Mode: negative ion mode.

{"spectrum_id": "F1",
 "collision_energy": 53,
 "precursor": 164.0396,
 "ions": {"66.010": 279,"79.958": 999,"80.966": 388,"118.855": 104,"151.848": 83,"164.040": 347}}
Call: C5H10NO3S-; most likely C5H11NO3S as [M-H]-. No structure assigned. (p = 0.70). RT 6.7 min.
Fragment ions: 164.040 C5H10NO3S- (precursor); 80.966 HO3S- (C5H9N lost)

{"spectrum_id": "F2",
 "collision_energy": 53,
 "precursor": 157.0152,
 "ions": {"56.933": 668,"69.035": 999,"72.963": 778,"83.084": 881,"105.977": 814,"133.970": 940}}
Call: Likely inorganic or metal-containing ion. (p = 0.65). RT 6.7 min.

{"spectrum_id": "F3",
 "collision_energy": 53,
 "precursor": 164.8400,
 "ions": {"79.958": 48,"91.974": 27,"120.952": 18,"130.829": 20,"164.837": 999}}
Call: Likely inorganic or metal-containing ion. (p = 0.65) The spectrum may be mixed. RT 10.0 min.

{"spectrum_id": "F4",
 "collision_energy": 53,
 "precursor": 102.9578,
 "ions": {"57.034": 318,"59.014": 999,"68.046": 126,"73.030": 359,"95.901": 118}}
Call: Unknown. The spectrum may be mixed. RT 10.4 min.

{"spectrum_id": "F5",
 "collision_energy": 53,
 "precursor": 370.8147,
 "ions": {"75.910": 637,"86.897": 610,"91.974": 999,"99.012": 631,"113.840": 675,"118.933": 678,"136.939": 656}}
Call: Likely inorganic or metal-containing ion. (p = 0.65). RT 10.5 min.

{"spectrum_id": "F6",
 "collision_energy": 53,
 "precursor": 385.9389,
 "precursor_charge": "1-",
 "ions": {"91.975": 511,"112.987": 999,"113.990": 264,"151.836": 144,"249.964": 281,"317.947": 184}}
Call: Likely inorganic or metal-containing ion. (p = 0.80). RT 11.2 min.

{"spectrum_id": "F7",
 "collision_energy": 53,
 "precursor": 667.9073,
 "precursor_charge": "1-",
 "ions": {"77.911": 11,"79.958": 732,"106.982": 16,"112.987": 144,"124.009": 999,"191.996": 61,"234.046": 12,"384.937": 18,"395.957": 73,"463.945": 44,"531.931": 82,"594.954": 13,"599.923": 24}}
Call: Likely inorganic or metal-containing ion. (p = 0.65). RT 11.2 min.

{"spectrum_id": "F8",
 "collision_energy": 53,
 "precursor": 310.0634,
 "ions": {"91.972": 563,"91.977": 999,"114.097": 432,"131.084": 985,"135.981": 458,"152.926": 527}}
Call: Likely inorganic or metal-containing ion. (p = 0.65). RT 12.8 min.

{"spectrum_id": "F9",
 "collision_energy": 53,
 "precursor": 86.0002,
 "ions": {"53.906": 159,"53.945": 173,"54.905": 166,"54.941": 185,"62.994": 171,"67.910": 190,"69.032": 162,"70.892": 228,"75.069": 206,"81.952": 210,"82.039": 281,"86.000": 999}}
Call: Likely inorganic or metal-containing ion. (p = 0.65). RT 14.9 min.

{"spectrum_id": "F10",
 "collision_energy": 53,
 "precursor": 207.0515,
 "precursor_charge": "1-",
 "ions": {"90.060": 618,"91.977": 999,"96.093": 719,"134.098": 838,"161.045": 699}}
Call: Best ion formula, uncertain: C8H15O2S2-. RT 16.2 min.

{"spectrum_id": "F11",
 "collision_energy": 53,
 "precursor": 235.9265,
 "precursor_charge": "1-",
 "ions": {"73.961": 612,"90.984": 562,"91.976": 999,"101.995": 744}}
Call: Likely inorganic or metal-containing ion. (p = 0.65). RT 17.9 min.

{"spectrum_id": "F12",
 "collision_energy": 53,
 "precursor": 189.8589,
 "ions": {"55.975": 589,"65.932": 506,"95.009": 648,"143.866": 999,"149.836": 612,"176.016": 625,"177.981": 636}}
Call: Likely inorganic or metal-containing ion. (p = 0.65). RT 19.6 min.

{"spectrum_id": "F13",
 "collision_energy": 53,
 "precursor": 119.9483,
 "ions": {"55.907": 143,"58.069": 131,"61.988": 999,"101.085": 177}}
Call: Likely inorganic or metal-containing ion. (p = 0.65). RT 20.5 min.

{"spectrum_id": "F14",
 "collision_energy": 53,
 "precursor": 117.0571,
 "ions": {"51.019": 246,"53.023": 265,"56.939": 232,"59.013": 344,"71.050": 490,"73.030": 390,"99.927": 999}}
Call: Unassigned. The spectrum may be mixed. RT 20.6 min.

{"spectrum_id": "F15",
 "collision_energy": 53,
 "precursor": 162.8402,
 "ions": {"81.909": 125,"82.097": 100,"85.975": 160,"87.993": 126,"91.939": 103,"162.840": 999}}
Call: Likely inorganic or metal-containing ion. (p = 0.65). RT 21.7 min.

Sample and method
Species: Rattus norvegicus
Mass spectrometer: Thermo Q Exactive Orbitrap
Preparation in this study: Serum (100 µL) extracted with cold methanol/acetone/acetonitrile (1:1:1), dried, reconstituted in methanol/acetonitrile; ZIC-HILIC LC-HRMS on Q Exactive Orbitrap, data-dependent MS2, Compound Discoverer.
Sample: time: 3 weeks treatment; material: serum; health: chronic social isolation (depression model); treatment: vehicle (saline); group: Chronic social isolation
Data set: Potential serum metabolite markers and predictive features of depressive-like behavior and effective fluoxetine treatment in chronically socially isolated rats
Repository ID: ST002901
